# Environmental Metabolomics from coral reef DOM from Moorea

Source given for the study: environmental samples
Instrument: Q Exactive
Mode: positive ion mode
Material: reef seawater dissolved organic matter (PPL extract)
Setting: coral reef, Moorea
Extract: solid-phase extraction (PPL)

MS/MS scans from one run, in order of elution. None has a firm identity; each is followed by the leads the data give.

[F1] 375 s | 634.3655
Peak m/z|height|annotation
81.0702|149|C6H9+
87.0442|461|C4H7O2+
89.0598|999|C4H9O2+
99.0442|134|C5H7O2+
99.0804|327|C6H11O+
103.0391|466|C4H7O3+
103.0755|69|C5H11O2+
107.0703|23|
113.0961|55|C7H13O+
117.0550|60|C5H9O3+
131.0341|105|C5H7O4+
131.0704|98|C6H11O3+
133.0861|683|
141.0906|30|
143.1072|191|C8H15O2+
147.0653|67|C6H11O4+
177.1125|175|
187.1337|134|C10H19O3+
191.0917|58|C8H15O5+
195.1234|35|
219.0861|33|
231.1595|56|C12H23O4+
239.1503|29|
447.3457|21|
617.3438|29|
Interpretation: C27H56NO15+; most likely C27H52O15 as [M+NH4]+. No structure assigned. Likely class: Carboxylic acids and derivatives. This scan alone may not settle the call.
Ranked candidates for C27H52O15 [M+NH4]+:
  COC(=O)CCOCCOCCOCCOCCOCCOCCOCCOCCOCCOCCOCCC(=O)O (0.19)
  COC(=O)CCOCCOCCOCCOCCOCCOCCOCCOCCOCCOCCOCC(=O)OC (0.16)
  CC(=O)OCCOCCOCCOCCOCCOCCOCCOCCOCCOCCOCCOCCC(=O)O (0.05)
  other (0.60)

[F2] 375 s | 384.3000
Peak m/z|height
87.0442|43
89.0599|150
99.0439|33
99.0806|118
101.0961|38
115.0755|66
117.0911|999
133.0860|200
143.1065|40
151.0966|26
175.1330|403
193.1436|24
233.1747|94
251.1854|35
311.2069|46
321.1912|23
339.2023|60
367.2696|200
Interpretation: Low-mass fragments fit 117.0911 C6H13O2+, 115.0755 C6H11O2+, 99.0806 C6H11O+, 89.0599 C4H9O2+. Possible markers: 89.0599 (polyethylene glycol unit).

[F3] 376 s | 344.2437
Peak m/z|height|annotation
89.0600|247|
135.0805|120|C9H11O+
139.0752|52|C8H11O2+
159.0650|361|C7H11O4+
159.1163|57|C12H15+
179.1077|186|C11H15O2+
195.1384|294|C12H19O2+
217.1596|113|C15H21O+
225.1120|111|
235.1695|225|C15H23O2+
241.1440|241|C13H21O4+
245.1539|321|C16H21O2+ loss of C2H13NO3
263.1637|514|C16H23O3+ loss of C2H11NO2
281.1742|999|C16H25O4+ loss of C2H9NO
299.1841|91|
Interpretation: C18H34NO5+; most likely C18H30O5 as [M+NH4]+. No structure assigned.

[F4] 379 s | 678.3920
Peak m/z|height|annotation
81.0700|155|C6H9+
83.0499|23|
87.0442|517|C4H7O2+
89.0599|999|C4H9O2+
99.0442|280|C5H7O2+
99.0805|389|C6H11O+
103.0391|536|C4H7O3+
103.0754|52|C5H11O2+
107.0705|31|
113.0599|25|
117.0546|49|C5H9O3+
129.0906|21|
131.0343|166|C5H7O4+
131.0701|85|C6H11O3+
133.0861|854|
143.1069|150|C8H15O2+
147.0651|56|C6H11O4+
163.0964|27|
175.0970|24|
177.1124|187|
187.1331|50|C10H19O3+
191.0913|41|C8H15O5+
205.1070|31|
219.0868|105|C9H15O6+
221.1383|35|
283.1770|39|
293.8762|30|
294.6762|24|
404.1552|27|
447.3470|37|
671.2775|28|
Interpretation: C29H60NO16+; most likely C29H56O16 as [M+NH4]+. No structure assigned. Likely class: Carboxylic acids and derivatives. This scan alone may not settle the call.
Ranked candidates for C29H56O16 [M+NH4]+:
  COC(=O)CCOCCOCCOCCOCCOCCOCCOCCOCCOCCOCCOCCOCC(=O)OC (0.30)
  COC(=O)CCOCCOCCOCCOCCOCCOCCOCCOCCOCCOCCOCCOCCC(=O)O (0.21)
  CC(=O)OCCOCCOCCOCCOCCOCCOCCOCCOCCOCCOCCOCCOCCC(=O)O (0.06)
  COC(=O)COCCOCCOCCOCCOCCOCCOCCOCCOCCOCCOCCOCCOC(C)=O (0.03)
  other (0.40)

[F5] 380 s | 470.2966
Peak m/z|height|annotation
79.0542|20|
81.0701|152|C6H9+
83.0857|37|
87.0442|160|C4H7O2+
89.0598|593|C4H9O2+
99.0441|999|C5H7O2+
99.0805|215|C6H11O+
103.0756|23|
115.0390|25|
117.0547|135|C5H9O3+
131.0705|39|
133.0860|661|
143.1067|148|C8H15O2+
151.0970|40|
161.0804|39|
177.1123|52|
187.1332|35|
205.1071|50|C9H17O5+
215.1281|159|C11H19O4+
231.1594|79|C12H23O4+
259.1541|69|
303.1802|297|
335.1683|42|
347.2062|34|
381.2499|26|
391.2348|45|
447.3482|23|
453.2702|190|C21H41O10+ loss of NH3
Interpretation: C21H44NO10+; most likely C21H40O10 as [M+NH4]+. No structure assigned.

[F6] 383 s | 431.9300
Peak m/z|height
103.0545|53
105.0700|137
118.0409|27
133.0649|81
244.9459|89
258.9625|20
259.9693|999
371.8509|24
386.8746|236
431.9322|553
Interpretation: Reads as inorganic or metal-containing ion.

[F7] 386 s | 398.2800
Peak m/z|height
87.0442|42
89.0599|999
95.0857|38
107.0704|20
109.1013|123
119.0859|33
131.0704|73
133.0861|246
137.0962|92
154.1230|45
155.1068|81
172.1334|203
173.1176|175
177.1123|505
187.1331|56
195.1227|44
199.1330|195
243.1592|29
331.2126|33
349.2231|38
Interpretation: Low-mass fragments fit 173.1176 C9H17O3+, 172.1334 C9H18NO2+, 155.1068 C9H15O2+, 137.0962 C9H13O+, 131.0704 C6H11O3+, 109.1013 C8H13+, 89.0599 C4H9O2+. Possible markers: 89.0599 (polyethylene glycol unit).

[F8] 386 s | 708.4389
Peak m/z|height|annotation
81.0702|66|C6H9+
87.0442|179|C4H7O2+
89.0599|999|C4H9O2+
99.0441|86|C5H7O2+
99.0805|139|C6H11O+
113.0961|43|C7H13O+
131.0705|46|C6H11O3+
133.0860|743|
143.1067|74|C8H15O2+
175.0966|34|
177.1124|198|
215.1282|39|
231.1597|36|
Interpretation: C31H66NO16+; most likely C31H62O16 as [M+NH4]+. No structure assigned.

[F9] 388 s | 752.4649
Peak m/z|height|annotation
81.0702|89|C6H9+
87.0442|201|C4H7O2+
89.0599|999|C4H9O2+
99.0443|72|C5H7O2+
99.0806|193|C6H11O+
103.0755|37|
113.0964|21|
117.0547|38|
131.0702|58|C6H11O3+
133.0861|775|
143.1070|113|C8H15O2+
175.0962|21|
177.1123|198|
187.1333|93|C10H19O3+
205.1072|47|C9H17O5+
231.1594|50|C12H23O4+
Interpretation: C33H70NO17+; most likely C33H66O17 as [M+NH4]+. No structure assigned.

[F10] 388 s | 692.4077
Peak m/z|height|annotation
81.0700|63|C6H9+
87.0443|111|C4H7O2+
89.0598|445|C4H9O2+
99.0442|999|C5H7O2+
99.0805|170|C6H11O+
103.0391|109|C4H7O3+
117.0547|212|C5H9O3+
127.0757|20|
131.0700|22|
133.0860|315|
143.1073|21|
161.0813|70|C7H13O4+
177.1126|69|
189.0758|44|C8H13O5+
205.1071|56|C9H17O5+
231.1595|22|
675.3807|40|C30H59O16+ loss of NH3
Interpretation: C30H62NO16+; most likely C30H58O16 as [M+NH4]+. No structure assigned. This scan alone may not settle the call.
Ranked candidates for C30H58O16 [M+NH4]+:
  CCOC(=O)CCOCCOCCOCCOCCOCCOCCOCCOCCOCCOCCOCCOCC(=O)OC (0.22)
  COC(=O)CCOCCOCCOCCOCCOCCOCCOCCOCCOCCOCCOCCOCCC(=O)OC (0.05)
  CCOC(=O)CCOCCOCCOCCOCCOCCOCCOCCOCCOCCOCCOCCOCCC(=O)O (0.03)
  COC(=O)COCCOCCOCCOCCOCCOCCOCCOCCOCCOCCOCCOCCOCC1CO1 (in silico) (0.03)
  other (0.67)

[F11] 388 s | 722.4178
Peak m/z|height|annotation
81.0701|131|C6H9+
87.0441|443|C4H7O2+
89.0599|999|C4H9O2+
99.0442|191|C5H7O2+
99.0806|231|C6H11O+
103.0390|332|C4H7O3+
103.0754|72|C5H11O2+
113.0962|33|
117.0546|30|
131.0338|38|
131.0703|70|C6H11O3+
133.0861|874|
143.1071|147|C8H15O2+
147.0651|41|C6H11O4+
151.0970|21|
177.1122|129|
187.1329|37|
195.1226|24|
205.1074|21|
283.1723|23|
348.7658|20|
424.6644|22|
Interpretation: C31H64NO17+; most likely C31H60O17 as [M+NH4]+. No structure assigned. Likely class: Carboxylic acids and derivatives. This scan alone may not settle the call.
Ranked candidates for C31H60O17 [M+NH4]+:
  COC(=O)CCOCCOCCOCCOCCOCCOCCOCCOCCOCCOCCOCCOCCOCC(=O)OC (0.20)
  COC(=O)CCOCCOCCOCCOCCOCCOCCOCCOCCOCCOCCOCCOCCOCCC(=O)O (0.16)
  other (0.64)

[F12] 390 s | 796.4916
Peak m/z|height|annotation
81.0701|115|C6H9+
87.0442|217|C4H7O2+
89.0598|999|C4H9O2+
99.0443|95|C5H7O2+
99.0806|156|C6H11O+
103.0757|23|
113.0963|23|
117.0547|34|
131.0707|74|C6H11O3+
133.0860|832|
143.1069|92|C8H15O2+
177.1119|178|
187.1332|74|C10H19O3+
205.1076|30|
231.1591|31|
239.1499|52|C10H23O6+
Interpretation: Best ion formula, uncertain: C35H74NO18+.

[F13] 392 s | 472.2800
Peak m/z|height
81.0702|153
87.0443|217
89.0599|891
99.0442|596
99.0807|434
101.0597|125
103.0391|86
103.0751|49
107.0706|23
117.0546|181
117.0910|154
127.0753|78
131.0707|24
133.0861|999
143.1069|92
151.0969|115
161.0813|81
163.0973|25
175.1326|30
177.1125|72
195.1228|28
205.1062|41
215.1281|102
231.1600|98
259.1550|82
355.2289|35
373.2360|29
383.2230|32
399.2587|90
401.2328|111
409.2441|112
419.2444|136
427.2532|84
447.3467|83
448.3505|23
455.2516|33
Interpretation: Low-mass fragments fit 161.0813 C7H13O4+, 151.0969 C6H15O4+, 143.1069 C8H15O2+, 127.0753 C7H11O2+, 117.0910 C6H13O2+, 117.0546 C5H9O3+, 103.0391 C4H7O3+, 101.0597 C5H9O2+, 99.0807 C6H11O+, 99.0442 C5H7O2+, 89.0599 C4H9O2+, 87.0443 C4H7O2+, 81.0702 C6H9+. Possible markers: 89.0599 (polyethylene glycol unit).

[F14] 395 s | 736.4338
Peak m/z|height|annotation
87.0442|107|C4H7O2+
89.0598|510|C4H9O2+
99.0442|999|C5H7O2+
99.0806|152|C6H11O+
103.0391|79|C4H7O3+
117.0547|244|C5H9O3+
131.0700|21|
133.0859|349|
143.1069|64|C8H15O2+
161.0808|66|C7H13O4+
177.1126|73|
187.1330|56|C10H19O3+
189.0761|32|
205.1077|30|
239.1491|22|
Interpretation: Best ion formula, uncertain: C32H66NO17+. This scan alone may not settle the call.
Ranked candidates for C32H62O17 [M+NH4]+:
  CCOC(=O)CCOCCOCCOCCOCCOCCOCCOCCOCCOCCOCCOCCOCCOCC(=O)OC (0.10)
  COC(=O)CCOCCOCCOCCOCCOCCOCCOCCOCCOCCOCCOCCOCCOCCC(=O)OC (0.09)
  other (0.81)

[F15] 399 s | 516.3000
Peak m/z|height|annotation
81.0700|101|C6H9+
87.0442|165|C4H7O2+
89.0598|999|
99.0442|431|C5H7O2+
99.0805|367|C6H11O+
100.0476|52|
101.0598|74|C5H9O2+
103.0391|32|
103.0754|30|
107.0704|28|
117.0550|121|C5H9O3+
117.0908|64|C6H13O2+
131.0706|22|
133.0861|510|
140.0681|27|
143.1070|76|C8H15O2+
151.0969|22|
161.0814|25|
177.1123|263|
195.1230|144|C8H19O5+
205.1075|64|C9H17O5+
259.1545|24|
275.1848|24|
443.2827|20|
447.3505|22|
453.2682|34|
471.2820|131|
Interpretation: Best ion formula, uncertain: C26H46NO7S+.
